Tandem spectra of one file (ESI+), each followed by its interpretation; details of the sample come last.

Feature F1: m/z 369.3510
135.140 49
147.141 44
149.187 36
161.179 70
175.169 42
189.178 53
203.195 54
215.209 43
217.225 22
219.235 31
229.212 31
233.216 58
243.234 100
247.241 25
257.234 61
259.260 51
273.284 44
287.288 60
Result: The ion is C27H45+. This scan alone may not settle the call. Some main peaks are unassigned, so the spectrum may be mixed. tR 29.3 min.

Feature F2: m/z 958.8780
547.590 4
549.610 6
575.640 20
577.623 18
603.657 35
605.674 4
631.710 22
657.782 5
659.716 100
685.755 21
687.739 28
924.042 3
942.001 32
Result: Ion formula probably C61H116NO6+. tR 29.4 min.

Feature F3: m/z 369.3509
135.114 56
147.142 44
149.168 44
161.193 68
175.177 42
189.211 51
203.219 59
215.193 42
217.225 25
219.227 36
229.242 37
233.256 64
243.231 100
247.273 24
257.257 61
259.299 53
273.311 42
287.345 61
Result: Ion formula probably C27H45+. This scan alone may not settle the call. Some main peaks are unassigned, so the spectrum may be mixed. tR 29.4 min.

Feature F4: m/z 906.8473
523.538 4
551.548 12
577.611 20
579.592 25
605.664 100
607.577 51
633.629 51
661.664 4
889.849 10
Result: Ion formula probably C57H112NO6+. This scan alone may not settle the call. tR 29.4 min.

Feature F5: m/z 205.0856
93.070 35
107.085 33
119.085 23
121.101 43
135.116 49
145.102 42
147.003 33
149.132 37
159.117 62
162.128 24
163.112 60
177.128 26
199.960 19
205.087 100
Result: Neutral losses: C3H2O3 to 119.085. The ion is C12H13O3+. This scan alone may not settle the call. tR 29.4 min.

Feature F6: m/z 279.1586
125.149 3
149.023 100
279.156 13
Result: Likely formula C16H22O4 ([M+H]+, ion C16H23O4+). tR 29.4 min.
Chance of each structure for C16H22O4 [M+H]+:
Dibutyl phthalate, CCCCOC(=O)c1ccccc1C(=O)OCCCC (0.27)
Diisobutyl phthalate, CC(C)COC(=O)c1ccccc1C(=O)OCC(C)C (0.08)
Octyl hydrogen phthalate, CCCCCCCCOC(=O)c1ccccc1C(=O)O (0.06)
none of these (0.59)

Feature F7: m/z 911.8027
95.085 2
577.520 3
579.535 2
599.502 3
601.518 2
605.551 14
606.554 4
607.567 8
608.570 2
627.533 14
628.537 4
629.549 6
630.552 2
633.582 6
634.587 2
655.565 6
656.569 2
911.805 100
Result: Likely formula C57H108O6 ([M+Na]+, ion C57H108NaO6+). tR 29.5 min.

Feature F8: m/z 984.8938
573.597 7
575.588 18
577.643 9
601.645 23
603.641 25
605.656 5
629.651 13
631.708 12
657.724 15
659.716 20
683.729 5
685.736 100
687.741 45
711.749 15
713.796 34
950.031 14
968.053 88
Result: The ion is C63H118NO6+. This scan alone may not settle the call. tR 29.5 min.

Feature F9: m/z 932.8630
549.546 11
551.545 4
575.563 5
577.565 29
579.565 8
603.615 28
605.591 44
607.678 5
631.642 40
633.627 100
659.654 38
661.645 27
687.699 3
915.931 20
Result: Ion formula probably C59H114NO6+. tR 29.5 min.

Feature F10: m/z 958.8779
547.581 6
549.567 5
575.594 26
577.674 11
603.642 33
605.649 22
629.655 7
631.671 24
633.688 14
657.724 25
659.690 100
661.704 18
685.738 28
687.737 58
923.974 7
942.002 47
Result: Ion formula probably C61H116NO6+. tR 29.5 min.

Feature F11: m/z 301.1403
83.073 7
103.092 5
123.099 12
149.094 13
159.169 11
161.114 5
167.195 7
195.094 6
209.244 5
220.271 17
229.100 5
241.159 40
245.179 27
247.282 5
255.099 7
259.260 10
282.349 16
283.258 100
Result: Ion formula probably C16H22NaO4+. This scan alone may not settle the call. Some main peaks are unassigned, so the spectrum may be mixed. tR 29.6 min.

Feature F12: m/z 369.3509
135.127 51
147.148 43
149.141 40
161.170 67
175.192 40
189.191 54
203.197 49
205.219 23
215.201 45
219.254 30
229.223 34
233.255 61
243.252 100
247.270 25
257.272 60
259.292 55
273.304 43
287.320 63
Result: The ion is C27H45+. This scan alone may not settle the call. Some main peaks are unassigned, so the spectrum may be mixed. tR 29.6 min.

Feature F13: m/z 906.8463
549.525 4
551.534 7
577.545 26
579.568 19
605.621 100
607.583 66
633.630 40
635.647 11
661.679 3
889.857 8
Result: Ion formula probably C57H112NO6+. This scan alone may not settle the call. tR 29.6 min.

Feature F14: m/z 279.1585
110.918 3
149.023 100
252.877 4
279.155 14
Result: Likely formula C16H22O4 ([M+H]+, ion C16H23O4+). Likely class: Benzene and substituted derivatives. tR 29.6 min.
Chance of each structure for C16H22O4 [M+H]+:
Dibutyl phthalate, CCCCOC(=O)c1ccccc1C(=O)OCCCC (0.27)
Octyl hydrogen phthalate, CCCCCCCCOC(=O)c1ccccc1C(=O)O (0.07)
Diisobutyl phthalate, CC(C)COC(=O)c1ccccc1C(=O)OCC(C)C (0.06)
none of these (0.60)

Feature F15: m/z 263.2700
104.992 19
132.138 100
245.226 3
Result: Ion formula probably C14H35N2O2+. tR 29.7 min.

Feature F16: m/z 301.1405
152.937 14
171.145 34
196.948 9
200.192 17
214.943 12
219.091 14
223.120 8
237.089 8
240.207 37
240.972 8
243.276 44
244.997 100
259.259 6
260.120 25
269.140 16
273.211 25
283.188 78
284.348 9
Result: Ion formula probably C16H22NaO4+. This scan alone may not settle the call. Some main peaks are unassigned, so the spectrum may be mixed. tR 29.8 min.

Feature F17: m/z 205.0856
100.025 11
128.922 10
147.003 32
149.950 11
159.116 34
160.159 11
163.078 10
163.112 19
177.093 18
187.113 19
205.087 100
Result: Ion formula probably C12H13O3+. This scan alone may not settle the call. tR 29.8 min.

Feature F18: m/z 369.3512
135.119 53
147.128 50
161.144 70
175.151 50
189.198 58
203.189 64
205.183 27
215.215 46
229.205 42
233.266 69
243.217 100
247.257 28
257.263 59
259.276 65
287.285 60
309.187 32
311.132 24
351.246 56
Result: The ion is C27H45+. This scan alone may not settle the call. Some main peaks are unassigned, so the spectrum may be mixed. tR 29.8 min.

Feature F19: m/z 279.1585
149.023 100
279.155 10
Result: Likely formula C16H22O4 ([M+H]+, ion C16H23O4+). Likely class: Benzene and substituted derivatives. tR 29.8 min.
Chance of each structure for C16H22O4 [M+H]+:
Dibutyl phthalate, CCCCOC(=O)c1ccccc1C(=O)OCCCC (0.27)
Diisobutyl phthalate, CC(C)COC(=O)c1ccccc1C(=O)OCC(C)C (0.07)
Octyl hydrogen phthalate, CCCCCCCCOC(=O)c1ccccc1C(=O)O (0.06)
none of these (0.60)

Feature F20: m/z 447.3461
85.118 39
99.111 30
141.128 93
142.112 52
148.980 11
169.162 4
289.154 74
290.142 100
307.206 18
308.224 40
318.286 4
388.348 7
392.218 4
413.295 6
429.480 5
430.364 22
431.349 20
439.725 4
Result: Ion formula probably C28H47O4+. Some main peaks are unassigned, so the spectrum may be mixed. tR 29.9 min.

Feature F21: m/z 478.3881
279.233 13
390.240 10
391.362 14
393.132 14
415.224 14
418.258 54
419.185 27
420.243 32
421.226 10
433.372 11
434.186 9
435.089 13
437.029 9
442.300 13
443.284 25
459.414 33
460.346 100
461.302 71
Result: Ion formula probably C29H52NO4+. Some main peaks are unassigned, so the spectrum may be mixed. tR 29.9 min.

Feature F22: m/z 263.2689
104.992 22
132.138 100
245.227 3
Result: Ion formula probably C14H35N2O2+. tR 29.9 min.

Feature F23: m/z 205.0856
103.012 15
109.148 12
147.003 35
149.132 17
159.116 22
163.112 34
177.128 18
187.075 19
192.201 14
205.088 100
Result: Neutral losses: H2O to 187.075. Ion formula probably C12H13O3+. This scan alone may not settle the call. tR 30.0 min.

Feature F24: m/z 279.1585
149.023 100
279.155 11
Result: Likely formula C16H22O4 ([M+H]+, ion C16H23O4+). Likely class: Benzene and substituted derivatives. tR 30.0 min.
Chance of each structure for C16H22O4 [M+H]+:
Dibutyl phthalate, CCCCOC(=O)c1ccccc1C(=O)OCCCC (0.27)
Diisobutyl phthalate, CC(C)COC(=O)c1ccccc1C(=O)OCC(C)C (0.08)
Octyl hydrogen phthalate, CCCCCCCCOC(=O)c1ccccc1C(=O)O (0.07)
none of these (0.58)

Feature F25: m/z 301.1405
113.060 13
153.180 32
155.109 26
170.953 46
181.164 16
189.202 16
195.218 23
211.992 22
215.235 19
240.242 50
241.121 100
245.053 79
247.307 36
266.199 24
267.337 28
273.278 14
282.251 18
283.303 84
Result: Neutral losses: C2H4O2 to 241.121. By mass alone: 113.060 C6H9O2+. No formula scored well. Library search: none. tR 30.2 min.

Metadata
Organism or sample type: Homo sapiens
Instrument: LTQ Orbitrap Velos
Material: hepatocarcinoma cell line cells
Treatment: mock infection (no virus)
Method: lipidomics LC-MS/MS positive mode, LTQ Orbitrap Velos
Extract: chloroform/methanol lipid phase (MPLEx)
Time: 24 h
Title: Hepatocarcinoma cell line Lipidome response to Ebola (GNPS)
